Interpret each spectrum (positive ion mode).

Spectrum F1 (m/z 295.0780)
86.094 5.3 | 108.011 14.2 = C2H6NO2S+ (C8H13NO2S lost) | 110.071 8.7 | 120.080 12.0 = C8H10N+ (C2H9NO4S2 lost) | 126.022 100.0 = C2H8NO3S+ (C8H11NOS lost) | 127.023 5.5 | 130.033 8.5 | 130.087 5.3 = C6H12NO2+ (C4H7NO2S2 lost) | 136.076 5.1 = C8H10NO+ (C2H9NO3S2 lost) | 142.070 21.4 | 155.117 5.5 = C8H15N2O+ (C2H4O3S2 lost) | 169.102 5.7 | 170.054 5.5 | 193.993 10.7 = C5H8NO3S2+ (C5H11NO lost) | 200.141 6.3 | 212.005 42.1 = C5H10NO4S2+ (C5H9N lost) | 213.999 5.5 = C8H8NO2S2+ (C2H11NO2 lost) | 295.079 22.6 = C10H19N2O4S2+ (precursor)
What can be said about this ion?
C10H19N2O4S2+; most likely C10H18N2O4S2 as [M+H]+. No structure assigned. This scan alone may not settle the call. RT 1.9 min.
Ranked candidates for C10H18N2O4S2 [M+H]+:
CCC(C)C1=NC(C(=O)NCCS(=O)(=O)O)CS1: 34%
something else: 66%

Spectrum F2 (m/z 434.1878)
112.078 15.9 | 112.115 17.1 | 127.088 39.7 = C6H11N2O+ | 129.102 15.4 = C6H13N2O+ | 141.100 15.0 | 159.059 18.8 = C6H11N2OS+ | 169.097 44.9 = C8H13N2O2+ | 183.113 19.2 = C9H15N2O2+ | 201.070 49.2 | 240.169 23.0 | 257.197 19.2 = C12H25N4O2+ (C5H7NO2S2 lost) | 272.146 22.6 | 304.119 20.2 = C11H20N4O4S+• | 306.132 16.1 | 323.160 21.1 | 392.180 23.3 | 394.174 18.5 | 434.186 100.0 = C17H32N5O4S2+ (precursor)
Annotation?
C17H32N5O4S2+; most likely C17H31N5O4S2 as [M+H]+. No structure assigned. This scan alone may not settle the call. RT 0.5 min.

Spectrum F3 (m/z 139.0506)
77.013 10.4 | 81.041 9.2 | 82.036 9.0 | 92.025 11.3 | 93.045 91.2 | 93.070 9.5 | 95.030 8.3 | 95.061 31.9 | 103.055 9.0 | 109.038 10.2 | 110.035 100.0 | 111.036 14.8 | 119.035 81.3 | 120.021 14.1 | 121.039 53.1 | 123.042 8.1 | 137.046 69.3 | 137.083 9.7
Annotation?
Likely Urocanic acid, O=C(O)C=Cc1cnc[nH]1 (C6H6N2O2, [M+H]+). RT 0.4 min.

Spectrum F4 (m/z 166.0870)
77.040 4.4 | 91.055 13.3 = C7H7+ (C2H5NO2 lost) | 93.070 6.3 = C7H9+ (C2H3NO2 lost) | 102.047 2.7 | 103.054 100.0 = C8H7+ (CH5NO2 lost) | 104.058 12.4 | 118.064 4.5 | 119.072 5.7 | 120.081 87.0 = C8H10N+ (CH2O2 lost) | 121.084 7.0
Which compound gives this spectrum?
[M+H]+ of C9H11NO2; a weak lead is Phenylalanine, NC(Cc1ccccc1)C(=O)O or something close to it. RT 0.5 min.
Ranked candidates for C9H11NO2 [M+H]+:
Phenylalanine, NC(Cc1ccccc1)C(=O)O: 36%
something else: 64%

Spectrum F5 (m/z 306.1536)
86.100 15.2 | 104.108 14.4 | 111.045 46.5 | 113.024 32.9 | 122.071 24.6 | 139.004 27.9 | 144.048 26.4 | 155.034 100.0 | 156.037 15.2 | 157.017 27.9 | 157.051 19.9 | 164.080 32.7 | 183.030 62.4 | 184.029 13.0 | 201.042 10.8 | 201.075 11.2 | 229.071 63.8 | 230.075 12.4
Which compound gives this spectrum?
Ion formula probably C13H24NO7+. RT 0.6 min.

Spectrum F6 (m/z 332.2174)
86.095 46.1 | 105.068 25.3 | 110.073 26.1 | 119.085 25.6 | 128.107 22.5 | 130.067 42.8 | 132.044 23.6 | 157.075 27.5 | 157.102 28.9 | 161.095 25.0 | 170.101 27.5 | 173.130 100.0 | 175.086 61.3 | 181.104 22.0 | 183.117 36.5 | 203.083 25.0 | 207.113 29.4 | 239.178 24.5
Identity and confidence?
Ion formula probably C15H30N3O5+. This scan alone may not settle the call. RT 2.0 min.

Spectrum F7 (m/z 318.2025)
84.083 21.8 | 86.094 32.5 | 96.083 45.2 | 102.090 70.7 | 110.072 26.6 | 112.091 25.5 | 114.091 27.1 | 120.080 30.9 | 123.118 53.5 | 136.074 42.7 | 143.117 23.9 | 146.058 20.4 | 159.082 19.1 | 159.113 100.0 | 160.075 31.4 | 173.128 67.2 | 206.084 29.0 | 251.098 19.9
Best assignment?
Ion formula probably C14H28N3O5+. This scan alone may not settle the call. RT 1.8 min.

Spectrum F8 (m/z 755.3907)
182.082 17.2 | 184.108 14.9 = C8H14N3O2+ | 195.077 16.6 = C9H11N2O3+ | 201.123 14.9 = C9H17N2O3+ | 203.071 14.2 = C12H11O3+ | 211.141 18.0 | 212.104 58.0 | 215.140 25.3 = C10H19N2O3+ | 229.155 100.0 = C11H21N2O3+ | 243.134 12.5 | 244.129 11.9 = C10H18N3O4+ | 247.149 11.1 = C19H19+ | 309.143 11.9 | 324.163 12.5 = C9H22N7O6+ | 343.202 11.2 = C20H27N2O3+ | 440.250 60.8 | 441.248 14.3 | 755.382 11.5
Identity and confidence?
C33H55N8O12+; most likely C33H54N8O12 as [M+H]+. No structure assigned. This scan alone may not settle the call. RT 2.0 min.

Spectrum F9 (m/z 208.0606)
84.082 7.1 | 86.097 5.0 | 95.063 4.3 | 105.060 4.5 | 106.059 10.7 | 109.065 6.7 = C7H9O+ (C3HNO3 lost) | 116.050 30.9 = C8H6N+ (C2H4O4 lost) | 117.056 4.1 | 120.084 9.1 | 130.087 4.3 | 134.060 25.3 = C8H8NO+ (C2H2O3 lost) | 135.046 6.1 | 135.066 4.1 | 144.045 29.0 = C9H6NO+ (CH2O2 + H2O lost) | 145.045 6.2 | 148.036 4.3 | 162.056 100.0 = C9H8NO2+ (CH2O2 lost) | 163.060 23.9
What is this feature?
Composition C10H10NO4+; not identified further. This scan alone may not settle the call. RT 1.8 min.

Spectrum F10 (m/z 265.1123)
81.045 12.1 = C4H5N2+ (C8H12N2OS lost) | 95.060 3.3 | 98.974 5.9 | 113.029 5.7 | 122.072 100.0 = C6H8N3+ (C6H9NOS lost) | 123.073 6.7 | 126.038 7.0 | 134.995 5.3 | 144.049 62.7 | 145.053 5.8 | 146.043 2.5 | 146.997 2.7 | 148.945 2.8 | 153.008 2.5 | 163.006 2.6 | 194.952 4.0 | 234.954 3.0 | 256.011 2.3
Best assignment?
Composition C12H17N4OS+; not identified further. Likely class: Diazines. This scan alone may not settle the call. RT 0.3 min.

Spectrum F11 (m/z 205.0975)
91.053 24.6 = C7H7+ (C4H6N2O2 lost) | 115.054 24.1 = C9H7+ (C2H6N2O2 lost) | 117.059 26.0 | 118.065 100.0 = C8H8N+ (C3H5NO2 lost) | 119.068 22.6 | 127.051 8.0 = C5H7N2O2+ (C6H6 lost) | 130.066 11.7 | 131.075 7.6 | 132.082 22.6 | 141.059 8.4 | 142.065 8.2 = C10H8N+ (CH5NO2 lost) | 143.074 42.0 | 144.080 47.2 = C10H10N+ (CH3NO2 lost) | 146.061 18.1 = C9H8NO+ (C2H5NO lost) | 147.062 15.5 | 159.091 10.3 | 160.076 8.2 = C10H10NO+ (CH3NO lost) | 170.062 22.7
Annotation?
Tentatively Tryptophan, NC(Cc1c[nH]c2ccccc12)C(=O)O (C11H12N2O2, [M+H]+). Likely class: Indoles and derivatives. This scan alone may not settle the call. RT 1.1 min.
Ranked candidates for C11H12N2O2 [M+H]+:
Tryptophan, NC(Cc1c[nH]c2ccccc12)C(=O)O: 67%
something else: 33%

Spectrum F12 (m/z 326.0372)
136.078 13.7 | 190.009 10.0 | 232.029 17.2 = C9H6N5OS+ (C2H6O2S lost) | 233.037 100.0 | 234.043 14.0 | 234.974 9.7 | 246.044 44.6 = C10H8N5OS+ (CH4O2S lost) | 251.999 14.1 | 260.023 42.0 = C10H6N5O2S+ (CH6OS lost) | 261.029 38.6 | 262.037 11.3 | 264.000 22.8 = C9H6N5OS2+ from *c1sc2nc3nc(N)[nH]c(=O)c3nc2c1SC | 265.008 16.1 = C9H7N5OS2+• | 279.029 17.2 | 279.994 51.1 = C9H6N5O2S2+ (C2H6O lost) | 295.017 17.2 | 308.028 21.3 = C11H10N5O2S2+ (H2O lost) | 326.037 17.9 = C11H12N5O3S2+ (precursor)
Identity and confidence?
Likely Urothion, CSc1c(C(O)CO)sc2nc3nc(N)[nH]c(=O)c3nc12 (C11H11N5O3S2, [M+H]+). RT 1.6 min.
Ranked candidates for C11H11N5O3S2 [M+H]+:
Urothion, CSc1c(C(O)CO)sc2nc3nc(N)[nH]c(=O)c3nc12: 75%
something else: 25%

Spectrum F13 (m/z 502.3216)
86.096 26.1 = C5H12N+ | 120.083 32.2 | 143.118 72.1 = C7H15N2O+ | 157.134 13.0 = C8H17N2O+ | 169.133 12.3 = C9H17N2O+ | 171.113 100.0 = C8H15N2O2+ | 173.126 16.1 | 175.083 14.9 = C5H11N4O3+ | 183.116 18.6 | 185.165 50.3 = C10H21N2O+ | 201.123 14.0 = C9H17N2O3+ | 213.158 29.1 | 215.139 15.7 = C10H19N2O3+ | 217.125 13.3 | 225.161 15.9 = C12H21N2O2+ | 233.148 17.1 | 256.135 15.6 | 270.181 38.3 = C13H24N3O3+
Which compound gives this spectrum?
Ion formula probably C23H44N5O7+. RT 1.9 min.

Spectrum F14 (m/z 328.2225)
86.096 24.1 = C5H12N+ | 110.071 22.4 = C5H8N3+ | 120.081 75.1 = C8H10N+ | 129.102 19.7 = C6H13N2O+ (C10H17NO3 lost) | 130.092 20.7 | 136.076 21.4 = C8H10NO+ (C8H20N2O3 lost) | 169.105 23.4 | 179.085 23.9 = C14H11+ (C2H19N3O4 lost) | 183.152 21.7 | 193.102 42.4 | 207.119 23.2 | 208.122 25.1 = C11H16N2O2+• | 215.139 100.0 = C10H19N2O3+ (C6H11NO lost) | 216.139 20.9 = C14H18NO+ (C2H12N2O3 lost) | 229.154 45.3 = C11H21N2O3+ (C5H9NO lost) | 232.127 26.6 | 247.148 26.1 | 265.159 59.1
Which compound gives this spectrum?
C16H30N3O4+; most likely C16H29N3O4 as [M+H]+. No structure assigned. This scan alone may not settle the call. RT 1.8 min.
Ranked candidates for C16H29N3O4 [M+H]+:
Ile-Pro-Val, CCC(C)C(N)C(=O)N1CCCC1C(=O)NC(C(=O)O)C(C)C: 13%
Leu-Pro-Val, CC(C)CC(N)C(=O)N1CCCC1C(=O)NC(C(=O)O)C(C)C: 3%
something else: 84%

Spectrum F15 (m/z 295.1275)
84.080 10.3 = C5H10N+ | 97.077 10.3 | 103.055 24.7 = C8H7+ (C6H12N2O5 lost) | 104.027 11.7 | 105.070 9.8 = C8H9+ (C6H10N2O5 lost) | 107.051 10.6 | 110.070 12.5 | 113.029 10.6 | 119.048 9.8 | 120.081 100.0 = C8H10N+ (C6H9NO5 lost) | 121.085 18.0 | 123.080 9.8 = C8H11O+ (C6H8N2O4 lost) | 129.099 15.1 | 130.091 11.1 | 136.043 11.4 | 136.063 20.7 = C7H8N2O+• | 137.053 9.8 | 159.101 11.1 = C8H15O3+ (C6H4N2O2 lost)
Identity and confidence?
C14H19N2O5+; most likely C14H18N2O5 as [M+H]+. No structure assigned. Likely class: Carboxylic acids and derivatives. This scan alone may not settle the call. RT 0.8 min.

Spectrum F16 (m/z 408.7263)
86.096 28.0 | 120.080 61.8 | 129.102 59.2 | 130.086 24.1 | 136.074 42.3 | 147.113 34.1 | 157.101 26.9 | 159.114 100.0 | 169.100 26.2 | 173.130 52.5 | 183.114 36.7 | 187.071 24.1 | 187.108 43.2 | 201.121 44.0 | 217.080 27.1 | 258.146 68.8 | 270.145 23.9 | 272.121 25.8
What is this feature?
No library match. Formula: undetermined. Small ions: 157.101 C12H13+, 120.080 C8H10N+, 86.096 C5H12N+. Possible markers: 120.080 (phenylalanine immonium), 86.096 (leucine or isoleucine immonium). RT 1.8 min.

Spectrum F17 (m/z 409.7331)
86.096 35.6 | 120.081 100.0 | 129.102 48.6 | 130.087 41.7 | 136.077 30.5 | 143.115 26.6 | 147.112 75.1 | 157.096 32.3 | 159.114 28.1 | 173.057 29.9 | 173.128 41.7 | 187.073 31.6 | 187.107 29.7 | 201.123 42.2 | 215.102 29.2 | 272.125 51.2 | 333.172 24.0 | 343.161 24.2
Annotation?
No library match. Formula: undetermined. Small ions: 147.112 C6H15N2O2+, 136.077 C8H10NO+, 130.087 C6H12NO2+, 120.081 C8H10N+, 86.096 C5H12N+. Possible markers: 136.077 (tyrosine immonium), 120.081 (phenylalanine immonium), 86.096 (leucine or isoleucine immonium). RT 1.8 min.

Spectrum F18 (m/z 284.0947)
120.084 8.6 = C5H14NS+ (C8H4O4 lost) | 134.097 9.8 = C9H12N+ (C4H6O4S lost) | 136.079 9.6 = C5H14NOS+ (C8H4O3 lost) | 149.043 7.6 = C9H9S+ (C4H9NO4 lost) | 158.097 12.9 = C11H12N+ (C2H6O4S lost) | 174.091 15.6 = C11H12NO+ (C2H6O3S lost) | 177.061 17.7 = C10H11NS+• | 178.070 10.1 | 187.100 15.6 = C12H13NO+• | 192.085 35.1 = C11H14NS+ (C2H4O4 lost) | 193.085 10.8 | 220.079 100.0 = C12H14NOS+ (CH2O2 + H2O lost) | 221.084 11.1 | 222.076 12.0 = C11H12NO4+ (C2H6S lost) | 238.090 15.1 = C12H16NO2S+ (CH2O2 lost) | 266.085 23.3 = C13H16NO3S+ (H2O lost) | 267.084 10.6 | 284.095 25.8 = C13H18NO4S+ (precursor)
Which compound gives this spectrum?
C13H18NO4S+; most likely C13H17NO4S as [M+H]+. No structure assigned. RT 1.7 min.

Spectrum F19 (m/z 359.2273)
84.046 35.2 | 86.096 36.5 = C5H12N+ | 102.055 18.4 = C4H8NO2+ | 109.070 23.0 | 110.070 21.2 | 129.066 45.9 = C5H9N2O2+ | 136.076 24.7 = C8H10NO+ | 138.091 62.3 = C8H12NO+ | 141.067 33.2 = C6H9N2O2+ | 182.130 100.0 = C9H16N3O+ (C7H15NO4 lost) | 183.113 90.3 = C9H15N2O2+ (C7H16N2O3 lost) | 187.110 23.0 = C11H13N3+• | 196.145 25.5 = C10H18N3O+ (C6H13NO4 lost) | 197.130 59.2 = C10H17N2O2+ (C6H14N2O3 lost) | 199.108 20.9 = C9H15N2O3+ (C7H16N2O2 lost) | 200.139 28.8 = C9H18N3O2+ (C7H13NO3 lost) | 201.125 27.3 | 210.123 20.9 = C10H16N3O2+ (C6H15NO3 lost)
Annotation?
C16H31N4O5+; most likely C16H30N4O5 as [M+H]+. No structure assigned. This scan alone may not settle the call. RT 1.8 min.
Ranked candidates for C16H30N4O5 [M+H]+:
Ile-Gln-Val, CCC(C)C(N)C(=O)NC(CCC(N)=O)C(=O)NC(C(=O)O)C(C)C: 15%
Leu-Gln-Val, CC(C)CC(N)C(=O)NC(CCC(N)=O)C(=O)NC(C(=O)O)C(C)C: 7%
something else: 78%

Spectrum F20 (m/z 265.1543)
82.056 8.6 | 84.044 8.3 = C4H6NO+ (C10H15NO2 lost) | 91.052 14.8 | 93.072 9.6 | 103.054 30.3 = C8H7+ (C6H14N2O3 lost) | 110.024 8.8 = C5H4NO2+ (C9H17NO lost) | 110.069 22.0 | 120.081 100.0 = C8H10N+ (C6H11NO3 lost) | 121.084 16.4 | 130.071 9.0 | 133.109 8.3 | 147.120 8.3 | 158.098 11.5 | 160.993 8.6 | 163.011 8.3 | 175.055 9.6 | 176.116 8.6 | 209.101 13.3
What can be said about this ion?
C14H21N2O3+; most likely C14H20N2O3 as [M+H]+. No structure assigned. Likely class: Carboxylic acids and derivatives. RT 1.7 min.

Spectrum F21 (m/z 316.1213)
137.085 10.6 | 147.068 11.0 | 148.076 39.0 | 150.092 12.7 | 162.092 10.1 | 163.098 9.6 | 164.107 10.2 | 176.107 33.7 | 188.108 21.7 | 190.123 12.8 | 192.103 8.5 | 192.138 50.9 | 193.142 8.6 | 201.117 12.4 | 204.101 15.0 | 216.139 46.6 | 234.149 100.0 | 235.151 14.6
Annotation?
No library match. Ranked ion formulas (unconfirmed): C14H22NO5S+ (score 0.20, explains 84%). Small ions: 150.092 C9H12NO+. RT 1.9 min.

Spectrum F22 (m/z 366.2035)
86.095 12.8 | 110.071 16.5 = C5H8N3+ | 119.049 12.9 = C8H7O+ | 120.081 100.0 = C8H10N+ | 121.083 11.9 | 129.064 10.8 | 129.103 14.9 = C6H13N2O+ | 136.077 28.7 | 155.080 11.7 | 167.087 12.4 | 175.120 16.1 | 187.146 17.2 | 188.114 11.2 | 201.123 16.8 = C9H17N2O3+ (C9H11NO2 lost) | 208.107 13.6 = C10H14N3O2+ (C8H14O3 lost) | 209.134 13.1 | 215.136 13.5 | 221.117 11.5 = C13H17O3+ (C5H11N3O2 lost)
Identity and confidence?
Ion formula probably C18H28N3O5+. This scan alone may not settle the call. RT 1.8 min.
Ranked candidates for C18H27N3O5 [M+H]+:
Tyr-Ala-Leu, CC(C)CC(NC(=O)C(C)NC(=O)C(N)Cc1ccc(O)cc1)C(=O)O: 11%
Tyr-Ile-Ala, CCC(C)C(NC(=O)C(N)Cc1ccc(O)cc1)C(=O)NC(C)C(=O)O: 5%
Ile-Tyr-Ala, CCC(C)C(N)C(=O)NC(Cc1ccc(O)cc1)C(=O)NC(C)C(=O)O: 4%
Leu-Tyr-Ala, CC(C)CC(N)C(=O)NC(Cc1ccc(O)cc1)C(=O)NC(C)C(=O)O: 4%
Tyr-Ala-Ile, CCC(C)C(NC(=O)C(C)NC(=O)C(N)Cc1ccc(O)cc1)C(=O)O: 3%
something else: 73%

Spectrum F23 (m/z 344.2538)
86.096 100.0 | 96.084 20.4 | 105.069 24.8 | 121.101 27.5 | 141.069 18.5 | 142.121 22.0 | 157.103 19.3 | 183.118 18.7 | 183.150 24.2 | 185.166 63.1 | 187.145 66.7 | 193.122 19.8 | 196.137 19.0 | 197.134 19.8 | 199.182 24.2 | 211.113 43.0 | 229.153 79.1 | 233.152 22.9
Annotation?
Ion formula probably C17H34N3O4+. This scan alone may not settle the call. RT 2.0 min.

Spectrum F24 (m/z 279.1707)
84.082 5.2 | 86.096 32.2 = C5H12N+ (C10H11NO3 lost) | 103.053 20.4 | 104.059 9.1 | 109.102 5.3 | 120.081 100.0 = C8H10N+ (C7H13NO3 lost) | 121.081 5.0 | 124.074 5.7 | 131.086 5.3 = C10H11+ (C5H12N2O3 lost) | 132.102 5.5 = C6H14NO2+ (C9H9NO lost) | 137.095 6.5 = C9H13O+ (C6H10N2O2 lost) | 146.062 8.3 | 150.055 6.2 = C8H8NO2+ (C7H15NO lost) | 156.074 6.5 | 191.082 7.0 = C10H11N2O2+ (C5H12O lost) | 192.063 5.5 | 243.148 5.2 = C15H19N2O+ (2 H2O lost) | 244.064 6.2
Annotation?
[M+H]+ of C15H22N2O3; a weak lead is Phenylalanylisoleucine, CCC(C)C(NC(=O)C(N)Cc1ccccc1)C(=O)O or something close to it. Likely class: Carboxylic acids and derivatives. RT 1.9 min.

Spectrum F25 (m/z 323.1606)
103.055 19.4 | 117.068 24.2 | 120.081 100.0 = C8H10N+ | 124.076 30.6 = C7H10NO+ (C9H13NO4 lost) | 129.103 27.1 | 130.085 30.1 | 132.082 16.7 = C9H10N+ (C7H13NO5 lost) | 136.076 32.8 = C8H10NO+ (C8H13NO4 lost) | 138.067 15.1 = C8H10O2+• | 138.090 18.5 | 147.116 21.2 | 151.052 15.1 | 164.071 48.1 = C9H10NO2+ (C7H13NO3 lost) | 165.075 22.0 | 171.112 21.5 = C8H15N2O2+ (C8H8O3 lost) | 197.133 16.4 = C15H17+ (CH6N2O5 lost) | 201.123 17.5 = C9H17N2O3+ (C7H6O2 lost) | 204.068 15.3 = C14H8N2+•
What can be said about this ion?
Composition C16H23N2O5+; not identified further. This scan alone may not settle the call. RT 1.9 min.

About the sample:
Sample origin: Mus musculus
MS platform: impact
Sample metadata: genotype: ApoE knockout; material: feces
Study: ApoE-Knockout Mice Hypoxia Antibiotics
Keywords: Fecal, Mouse, Hypoxia
